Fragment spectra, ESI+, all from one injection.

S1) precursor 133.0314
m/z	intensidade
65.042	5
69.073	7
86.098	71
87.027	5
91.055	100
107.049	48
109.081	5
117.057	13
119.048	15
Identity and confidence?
Unknown. RT = 0.3 min

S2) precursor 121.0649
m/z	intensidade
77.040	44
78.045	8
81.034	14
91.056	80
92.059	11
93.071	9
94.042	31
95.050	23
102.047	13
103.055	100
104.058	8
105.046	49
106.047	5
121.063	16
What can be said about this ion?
The ion is C8H9O+. Another ion of the same compound would help confirm this. RT = 0.3 min

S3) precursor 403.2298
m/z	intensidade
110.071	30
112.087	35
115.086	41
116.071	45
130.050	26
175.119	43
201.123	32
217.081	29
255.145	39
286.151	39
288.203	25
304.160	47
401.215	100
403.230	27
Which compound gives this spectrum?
Tentative composition C16H31N6O6+. (p = 0.56). RT = 0.4 min.
Fragment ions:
  m/z 110.071 C5H8N3+
  m/z 112.087 C5H10N3+
  m/z 115.086 C5H11N2O+
  m/z 116.071 C5H10NO2+
  m/z 130.050 C5H8NO3+
  m/z 175.119 C6H15N4O2+
  m/z 201.123 C9H17N2O3+
  m/z 217.081 C6H11N5O4+•
  m/z 255.145 C11H19N4O3+
  m/z 286.151 C11H20N5O4+
  m/z 288.203 C12H26N5O3+
  m/z 304.160 C11H22N5O5+
  m/z 403.230 C16H31N6O6+ precursor
Chance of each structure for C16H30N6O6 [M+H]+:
  20% aspartylleucylarginine, CC(C)CC(NC(=O)C(N)CC(=O)O)C(=O)NC(CCCN=C(N)N)C(=O)O
  5% glutamylvalylarginine, CC(C)C(NC(=O)C(N)CCC(=O)O)C(=O)NC(CCCN=C(N)N)C(=O)O
  5% Asp-Ile-Arg, CCC(C)C(NC(=O)C(N)CC(=O)O)C(=O)NC(CCCN=C(N)N)C(=O)O
  3% Val-Glu-Arg, CC(C)C(N)C(=O)NC(CCC(=O)O)C(=O)NC(CCCN=C(N)N)C(=O)O
  67% something else

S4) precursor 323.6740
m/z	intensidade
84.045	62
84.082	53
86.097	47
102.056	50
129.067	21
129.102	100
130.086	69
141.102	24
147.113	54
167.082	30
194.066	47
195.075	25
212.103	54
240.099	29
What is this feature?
Low-mass fragments fit 102.056 C4H8NO2+, 86.097 C5H12N+, 84.045 C4H6NO+. Often a marker: 86.097 (leucine or isoleucine immonium), 84.045 (glutamate or glutamine fragment); isomers are possible. RT = 0.4 min

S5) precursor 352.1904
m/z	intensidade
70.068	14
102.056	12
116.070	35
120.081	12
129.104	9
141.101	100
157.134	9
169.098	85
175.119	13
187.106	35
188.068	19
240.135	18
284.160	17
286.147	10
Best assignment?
Low-mass fragments fit 157.134 C8H17N2O+, 120.081 C8H10N+, 116.070 C5H10NO2+. RT = 0.5 min

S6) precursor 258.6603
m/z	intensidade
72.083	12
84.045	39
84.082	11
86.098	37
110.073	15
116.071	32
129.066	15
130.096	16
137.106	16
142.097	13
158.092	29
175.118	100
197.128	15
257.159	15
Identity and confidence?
No confident match or formula. RT = 0.5 min

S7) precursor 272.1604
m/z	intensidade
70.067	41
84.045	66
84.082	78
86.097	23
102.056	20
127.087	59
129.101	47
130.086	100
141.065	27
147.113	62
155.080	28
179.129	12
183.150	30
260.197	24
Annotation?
Tentative composition C12H22N3O4+. (p = 0.54). RT = 0.7 min.
Fragment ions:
  m/z 84.045 C4H6NO+
  m/z 84.082 C5H10N+
  m/z 86.097 C5H12N+
  m/z 102.056 C4H8NO2+
  m/z 127.087 C6H11N2O+
  m/z 130.086 C6H12NO2+
  m/z 141.065 C6H9N2O2+
  m/z 147.113 C6H15N2O2+
  m/z 179.129 C8H19O4+
  m/z 183.150 C10H19N2O+

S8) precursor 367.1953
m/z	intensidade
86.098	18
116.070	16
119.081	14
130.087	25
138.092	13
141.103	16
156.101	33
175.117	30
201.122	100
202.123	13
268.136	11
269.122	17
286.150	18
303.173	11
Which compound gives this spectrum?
Low-mass fragments fit 141.103 C7H13N2O+, 138.092 C8H12NO+, 130.087 C6H12NO2+, 119.081 C4H11N2O2+, 116.070 C5H10NO2+. RT = 0.7 min

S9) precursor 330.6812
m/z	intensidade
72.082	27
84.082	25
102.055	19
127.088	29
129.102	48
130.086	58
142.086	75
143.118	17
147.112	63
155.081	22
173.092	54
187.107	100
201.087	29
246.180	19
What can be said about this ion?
Low-mass fragments fit 127.088 C6H11N2O+, 102.055 C4H8NO2+, 72.082 C4H10N+. RT = 0.7 min

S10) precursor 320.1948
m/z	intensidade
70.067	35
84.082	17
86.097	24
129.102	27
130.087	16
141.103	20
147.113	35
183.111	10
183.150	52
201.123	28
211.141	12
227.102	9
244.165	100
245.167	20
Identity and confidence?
Low-mass fragments fit 147.113 C6H15N2O2+, 141.103 C7H13N2O+, 130.087 C6H12NO2+, 86.097 C5H12N+, 84.082 C5H10N+. Often a marker: 86.097 (leucine or isoleucine immonium), 84.082 (lysine or pipecolate immonium); isomers are possible. RT = 0.7 min

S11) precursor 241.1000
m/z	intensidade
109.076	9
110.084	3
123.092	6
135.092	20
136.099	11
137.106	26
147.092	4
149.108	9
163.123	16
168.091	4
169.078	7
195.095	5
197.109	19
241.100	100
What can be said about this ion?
Precursor loses CO2 to 197.109, CH2O2 to 195.095. Low-mass fragments fit 163.123 C10H15N2+, 149.108 C9H13N2+, 135.092 C8H11N2+, 123.092 C7H11N2+, 109.076 C6H9N2+. RT = 0.9 min

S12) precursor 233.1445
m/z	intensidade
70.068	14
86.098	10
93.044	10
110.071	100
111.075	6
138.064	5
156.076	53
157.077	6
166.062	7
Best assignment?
No confident match or formula. RT = 1.0 min

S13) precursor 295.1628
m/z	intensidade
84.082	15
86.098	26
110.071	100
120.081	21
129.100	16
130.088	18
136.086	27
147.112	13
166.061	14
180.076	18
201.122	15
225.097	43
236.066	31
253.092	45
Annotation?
Low-mass fragments fit 147.112 C6H15N2O2+, 110.071 C5H8N3+, 84.082 C5H10N+. Often a marker: 110.071 (histidine immonium); isomers are possible. RT = 1.0 min

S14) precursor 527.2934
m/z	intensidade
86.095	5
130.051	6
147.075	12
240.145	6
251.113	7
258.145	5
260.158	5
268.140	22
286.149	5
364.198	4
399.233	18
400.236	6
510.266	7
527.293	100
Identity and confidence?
Tentative composition C22H39N8O7+. (p = 0.54). RT = 1.1 min.
Fragment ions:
  m/z 130.051 C5H8NO3+
  m/z 364.198 C17H26N5O4+
  m/z 510.266 C22H36N7O7+
  m/z 527.293 C22H39N8O7+ precursor

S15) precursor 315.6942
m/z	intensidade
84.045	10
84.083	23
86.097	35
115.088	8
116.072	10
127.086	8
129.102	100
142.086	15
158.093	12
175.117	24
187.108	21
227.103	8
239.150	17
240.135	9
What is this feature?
Low-mass fragments fit 86.097 C5H12N+, 84.045 C4H6NO+. Often a marker: 86.097 (leucine or isoleucine immonium); isomers are possible. RT = 1.2 min

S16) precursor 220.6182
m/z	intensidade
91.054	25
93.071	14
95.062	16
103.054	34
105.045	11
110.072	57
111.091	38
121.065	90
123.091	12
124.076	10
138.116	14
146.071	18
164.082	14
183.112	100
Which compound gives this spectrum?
Not annotated. RT = 1.2 min

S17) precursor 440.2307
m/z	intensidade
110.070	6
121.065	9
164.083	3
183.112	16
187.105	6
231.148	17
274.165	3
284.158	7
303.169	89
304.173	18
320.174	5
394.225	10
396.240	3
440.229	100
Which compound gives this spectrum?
Precursor loses CH2O2 to 394.225. Low-mass fragments fit 121.065 C8H9O+. RT = 1.3 min

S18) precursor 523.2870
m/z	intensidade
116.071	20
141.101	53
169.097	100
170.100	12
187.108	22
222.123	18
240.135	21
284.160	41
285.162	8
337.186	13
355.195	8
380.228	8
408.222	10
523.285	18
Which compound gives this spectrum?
[M+H]+ of C24H38N6O7; probably CC(N)C(=O)N1CCCC1C(=O)NC(C)C(=O)N1CCCC1C(=O)NC(C)C(=O)N1CCCC1C(=O)O or a near isomer. Likely class: Polypeptides. (p = 0.77). RT = 1.4 min.
Fragment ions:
  m/z 116.071 C5H10NO2+
  m/z 169.097 C8H13N2O2+
  m/z 187.108 C8H15N2O3+
  m/z 222.123 C11H16N3O2+
  m/z 240.135 C11H18N3O3+
  m/z 337.186 C16H25N4O4+
  m/z 355.195 C11H27N6O7+
  m/z 380.228 C18H30N5O4+
  m/z 523.285 C24H39N6O7+ precursor
Chance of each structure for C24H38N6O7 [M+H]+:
  77% CC(N)C(=O)N1CCCC1C(=O)NC(C)C(=O)N1CCCC1C(=O)NC(C)C(=O)N1CCCC1C(=O)O
  23% something else

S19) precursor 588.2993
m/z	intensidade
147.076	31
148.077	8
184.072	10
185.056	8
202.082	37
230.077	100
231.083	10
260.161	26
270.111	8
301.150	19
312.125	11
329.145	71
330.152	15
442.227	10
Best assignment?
Low-mass fragments fit 147.076 C5H11N2O3+. RT = 1.5 min

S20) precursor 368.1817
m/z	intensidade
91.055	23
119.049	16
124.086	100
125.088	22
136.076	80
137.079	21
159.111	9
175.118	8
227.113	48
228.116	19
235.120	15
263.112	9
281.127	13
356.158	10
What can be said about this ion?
Ion C17H26N3O6+, likely [M+H]+ of C17H25N3O6; structure open. (p = 0.75). RT = 2.4 min.
Fragment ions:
  m/z 91.055 C7H7+
  m/z 119.049 C8H7O+
  m/z 124.086 C6H10N3+
  m/z 136.076 C8H10NO+
  m/z 235.120 C13H17NO3+•
  m/z 281.127 C14H19NO5+•

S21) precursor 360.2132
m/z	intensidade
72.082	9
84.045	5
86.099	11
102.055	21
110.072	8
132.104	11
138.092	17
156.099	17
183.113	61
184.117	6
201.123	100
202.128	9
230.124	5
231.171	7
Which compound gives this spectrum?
[M+H]+ of C16H29N3O6; a weak lead is Glu-Val-Leu, CC(C)CC(NC(=O)C(NC(=O)C(N)CCC(=O)O)C(C)C)C(=O)O or something close to it. (p = 0.52). RT = 2.6 min.
Fragment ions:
  m/z 72.082 C4H10N+
  m/z 84.045 C4H6NO+
  m/z 102.055 C4H8NO2+
  m/z 110.072 C5H8N3+
  m/z 138.092 C8H12NO+
  m/z 183.113 C9H15N2O2+
  m/z 201.123 C9H17N2O3+
  m/z 231.171 C11H23N2O3+
Chance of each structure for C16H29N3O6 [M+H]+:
  32% Glu-Val-Leu, CC(C)CC(NC(=O)C(NC(=O)C(N)CCC(=O)O)C(C)C)C(=O)O
  11% Glu-Val-Ile, CCC(C)C(NC(=O)C(NC(=O)C(N)CCC(=O)O)C(C)C)C(=O)O
  57% something else

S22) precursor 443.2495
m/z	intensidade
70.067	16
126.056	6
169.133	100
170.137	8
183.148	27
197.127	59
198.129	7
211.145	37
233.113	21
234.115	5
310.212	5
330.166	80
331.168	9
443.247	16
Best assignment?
Ion C20H35N4O7+, likely [M+H]+ of C20H34N4O7; structure open. (p = 0.90). RT = 2.8 min.
Fragment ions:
  m/z 169.133 C9H17N2O+
  m/z 211.145 C11H19N2O2+
  m/z 233.113 C9H17N2O5+
  m/z 310.212 C16H28N3O3+
  m/z 330.166 C14H24N3O6+
  m/z 443.247 C20H35N4O7+ precursor
Chance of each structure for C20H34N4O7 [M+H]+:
  8% CCC(C)C(N)C(=O)N1CCCC1C(=O)NC(C(=O)NC(CC(=O)O)C(=O)O)C(C)C (in silico)
  5% CC(C)CC(N)C(=O)N1CCCC1C(=O)NC(C(=O)NC(CC(=O)O)C(=O)O)C(C)C (in silico)
  87% something else

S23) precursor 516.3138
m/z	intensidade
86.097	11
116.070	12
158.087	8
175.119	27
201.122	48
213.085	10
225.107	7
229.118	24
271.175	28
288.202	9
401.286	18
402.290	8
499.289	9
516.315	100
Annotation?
Ion C22H42N7O7+, likely [M+H]+ of C22H41N7O7; structure open. A better scan would help confirm this. (p = 0.91). RT = 2.8 min.
Fragment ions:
  m/z 86.097 C5H12N+
  m/z 116.070 C5H10NO2+
  m/z 175.119 C6H15N4O2+
  m/z 229.118 C10H17N2O4+
  m/z 288.202 C12H26N5O3+
  m/z 401.286 C18H37N6O4+
  m/z 499.289 C22H39N6O7+
  m/z 516.315 C22H42N7O7+ precursor

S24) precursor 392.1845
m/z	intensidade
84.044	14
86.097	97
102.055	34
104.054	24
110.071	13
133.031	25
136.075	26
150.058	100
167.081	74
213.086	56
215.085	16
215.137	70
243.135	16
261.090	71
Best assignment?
[M+H]+ of C16H29N3O6S; a weak lead is Ile-Met-Glu, CCC(C)C(N)C(=O)NC(CCSC)C(=O)NC(CCC(=O)O)C(=O)O or something close to it. (p = 0.51). RT = 2.9 min.
Fragment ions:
  m/z 84.044 C4H6NO+
  m/z 86.097 C5H12N+
  m/z 102.055 C4H8NO2+
  m/z 104.054 C4H10NS+
  m/z 110.071 C5H8N3+
  m/z 133.031 C5H9O2S+
  m/z 150.058 C5H12NO2S+
  m/z 213.086 C9H13N2O4+
  m/z 215.085 C9H15N2O2S+
  m/z 243.135 C11H19N2O4+
  m/z 261.090 C10H17N2O4S+

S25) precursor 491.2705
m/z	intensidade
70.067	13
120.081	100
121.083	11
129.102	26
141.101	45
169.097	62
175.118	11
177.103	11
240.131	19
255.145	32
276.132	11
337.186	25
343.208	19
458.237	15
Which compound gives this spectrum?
Low-mass fragments fit 120.081 C8H10N+. Often a marker: 120.081 (phenylalanine immonium); isomers are possible. RT = 3.0 min

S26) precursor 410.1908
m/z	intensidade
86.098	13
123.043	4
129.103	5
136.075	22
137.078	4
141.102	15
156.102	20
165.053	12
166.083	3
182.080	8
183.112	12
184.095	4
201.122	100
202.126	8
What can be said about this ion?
The ion is C19H28N3O7+. RT = 3.0 min

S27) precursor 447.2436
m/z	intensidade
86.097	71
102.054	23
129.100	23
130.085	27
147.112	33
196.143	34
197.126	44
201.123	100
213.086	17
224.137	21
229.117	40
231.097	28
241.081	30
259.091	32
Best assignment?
Ion C19H35N4O8+, likely [M+H]+ of C19H34N4O8; structure open. Likely class: Polypeptides. A better scan would help confirm this. (p = 0.81). RT = 3.0 min.
Fragment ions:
  m/z 86.097 C5H12N+
  m/z 102.054 C4H8NO2+
  m/z 147.112 C6H15N2O2+
  m/z 201.123 C9H17N2O3+
  m/z 213.086 C9H13N2O4+
  m/z 231.097 C9H15N2O5+
  m/z 259.091 C10H15N2O6+

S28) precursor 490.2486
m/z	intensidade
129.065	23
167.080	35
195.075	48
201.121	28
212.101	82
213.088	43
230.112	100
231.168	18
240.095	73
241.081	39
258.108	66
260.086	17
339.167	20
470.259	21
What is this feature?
Low-mass fragments fit 129.065 C5H9N2O2+. RT = 3.1 min

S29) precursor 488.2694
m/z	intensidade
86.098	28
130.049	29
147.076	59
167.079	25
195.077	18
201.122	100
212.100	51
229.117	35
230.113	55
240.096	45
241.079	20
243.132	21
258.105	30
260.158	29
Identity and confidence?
Low-mass fragments fit 86.098 C5H12N+. Often a marker: 86.098 (leucine or isoleucine immonium); isomers are possible. RT = 3.1 min

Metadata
Source given for the study: food metagenome
MS platform: maXis
Study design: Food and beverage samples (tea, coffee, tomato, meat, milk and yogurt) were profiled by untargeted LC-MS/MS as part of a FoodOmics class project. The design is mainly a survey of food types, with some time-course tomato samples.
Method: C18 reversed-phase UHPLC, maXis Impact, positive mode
Extract: ethanol
Material: beef
Title: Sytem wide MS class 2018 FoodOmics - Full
